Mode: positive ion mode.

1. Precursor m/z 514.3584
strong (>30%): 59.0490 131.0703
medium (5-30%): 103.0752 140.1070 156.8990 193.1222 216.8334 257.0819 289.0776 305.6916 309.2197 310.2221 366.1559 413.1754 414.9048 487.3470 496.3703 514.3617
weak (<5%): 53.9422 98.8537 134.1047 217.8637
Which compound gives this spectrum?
Composition C24H52NO10+; not identified further. A better scan would help confirm this. (p = 0.98). RT = 13.2 min.
Assigned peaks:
- m/z 59.0490 C3H7O+
- m/z 103.0752 C5H11O2+
- m/z 131.0703 C6H11O3+
- m/z 193.1222 C12H17O2+
- m/z 310.2221 C14H32NO6+
- m/z 514.3617 C24H52NO10+ precursor

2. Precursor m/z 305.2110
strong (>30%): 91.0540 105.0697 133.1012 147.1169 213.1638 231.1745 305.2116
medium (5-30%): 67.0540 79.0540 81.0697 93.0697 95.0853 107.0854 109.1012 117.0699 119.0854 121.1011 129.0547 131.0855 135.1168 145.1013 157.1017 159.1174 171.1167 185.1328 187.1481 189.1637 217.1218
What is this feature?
A weak lead: MG 16:4, C19H30O4, [M+H-H2O]+. (p = 0.63). RT = 15.3 min.
Assigned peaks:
- m/z 67.0540 C5H7+
- m/z 79.0540 C6H7+
- m/z 81.0697 C6H9+
- m/z 91.0540 C7H7+
- m/z 93.0697 C7H9+
- m/z 95.0853 C7H11+
- m/z 105.0697 C8H9+
- m/z 107.0854 C8H11+
- m/z 109.1012 C8H13+
- m/z 117.0699 C9H9+
- m/z 119.0854 C9H11+
- m/z 121.1011 C9H13+
- m/z 129.0547 C6H9O3+
- m/z 131.0855 C10H11+
- m/z 133.1012 C10H13+
- m/z 135.1168 C10H15+
- m/z 145.1013 C11H13+
- m/z 147.1169 C11H15+
- m/z 157.1017 C12H13+
- m/z 159.1174 C12H15+
- m/z 171.1167 C13H15+
- m/z 185.1328 C14H17+
- m/z 187.1481 C14H19+
- m/z 189.1637 C14H21+
- m/z 213.1638 C16H21+ (C3H8O3 lost)
- m/z 217.1218 C14H17O2+ (C5H12O lost)
- m/z 231.1745 C16H23O+ (C3H6O2 lost)
- m/z 305.2116 C19H29O3+ precursor

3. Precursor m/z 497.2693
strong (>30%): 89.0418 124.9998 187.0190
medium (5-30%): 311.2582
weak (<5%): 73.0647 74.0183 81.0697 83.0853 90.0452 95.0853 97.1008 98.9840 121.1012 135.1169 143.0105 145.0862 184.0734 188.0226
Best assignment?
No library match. Ranked ion formulas (unconfirmed): C28H42NaO4S+ (score 0.10, explains 92%). RT = 17.1 min

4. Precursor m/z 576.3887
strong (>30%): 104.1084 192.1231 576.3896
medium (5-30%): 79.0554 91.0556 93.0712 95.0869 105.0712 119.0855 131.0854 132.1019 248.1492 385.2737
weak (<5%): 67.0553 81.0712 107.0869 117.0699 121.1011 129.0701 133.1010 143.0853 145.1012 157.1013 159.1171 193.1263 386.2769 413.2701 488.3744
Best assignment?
Ion formula probably C33H54NO7+. (p = 0.82). RT = 17.6 min.
Assigned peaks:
- m/z 117.0699 C9H9+
- m/z 119.0855 C9H11+
- m/z 121.1011 C9H13+
- m/z 129.0701 C10H9+
- m/z 131.0854 C10H11+
- m/z 132.1019 C6H14NO2+
- m/z 133.1010 C10H13+
- m/z 143.0853 C11H11+
- m/z 145.1012 C11H13+
- m/z 157.1013 C12H13+
- m/z 159.1171 C12H15+
- m/z 192.1231 C8H18NO4+
- m/z 248.1492 C11H22NO5+
- m/z 385.2737 C25H37O3+
- m/z 488.3744 C30H50NO4+ (C3H4O3 lost)
- m/z 576.3896 C33H54NO7+ precursor

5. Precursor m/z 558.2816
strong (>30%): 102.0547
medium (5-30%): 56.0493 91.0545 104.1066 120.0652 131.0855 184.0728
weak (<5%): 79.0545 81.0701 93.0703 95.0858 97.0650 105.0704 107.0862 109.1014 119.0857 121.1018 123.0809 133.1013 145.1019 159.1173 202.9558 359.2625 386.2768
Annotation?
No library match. Ranked ion formulas (unconfirmed): C27H45NO9P+ (score 0.38, explains 97%). Small ions: 131.0855 C10H11+, 120.0652 C4H10NO3+, 104.1066 C5H14NO+, 102.0547 C4H8NO2+, 91.0545 C7H7+, 56.0493 C3H6N+. RT = 18.7 min

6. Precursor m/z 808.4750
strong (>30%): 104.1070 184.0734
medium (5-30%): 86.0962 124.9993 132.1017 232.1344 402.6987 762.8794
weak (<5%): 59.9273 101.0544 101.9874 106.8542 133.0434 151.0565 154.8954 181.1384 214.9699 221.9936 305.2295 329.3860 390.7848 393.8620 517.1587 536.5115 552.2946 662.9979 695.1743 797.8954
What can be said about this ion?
Ion formula probably C43H71NO11P+. (p = 0.75). RT = 18.9 min.
Assigned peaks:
- m/z 86.0962 C5H12N+
- m/z 104.1070 C5H14NO+
- m/z 124.9993 C2H6O4P+
- m/z 132.1017 C6H14NO2+
- m/z 184.0734 C5H15NO4P+
- m/z 552.2946 C25H47NO10P+

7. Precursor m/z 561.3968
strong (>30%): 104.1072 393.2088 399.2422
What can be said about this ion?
Composition C28H58NaO9+; not identified further. This ion alone may not settle the call. RT = 19.2 min

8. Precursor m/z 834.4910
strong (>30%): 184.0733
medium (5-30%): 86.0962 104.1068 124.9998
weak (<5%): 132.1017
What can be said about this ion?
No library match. No confident formula. Small ions: 104.1068 C5H14NO+, 86.0962 C5H12N+. RT = 19.3 min

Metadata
Source given for the study: environmental samples
Instrument: Q Exactive
Preparation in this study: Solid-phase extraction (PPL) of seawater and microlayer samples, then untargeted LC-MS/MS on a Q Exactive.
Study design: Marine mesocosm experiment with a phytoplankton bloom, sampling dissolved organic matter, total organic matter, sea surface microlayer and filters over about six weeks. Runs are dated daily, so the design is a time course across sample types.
Run details: extract: solid-phase extraction (PPL); setting: seaspray mesocosm; material: total organic matter
Title: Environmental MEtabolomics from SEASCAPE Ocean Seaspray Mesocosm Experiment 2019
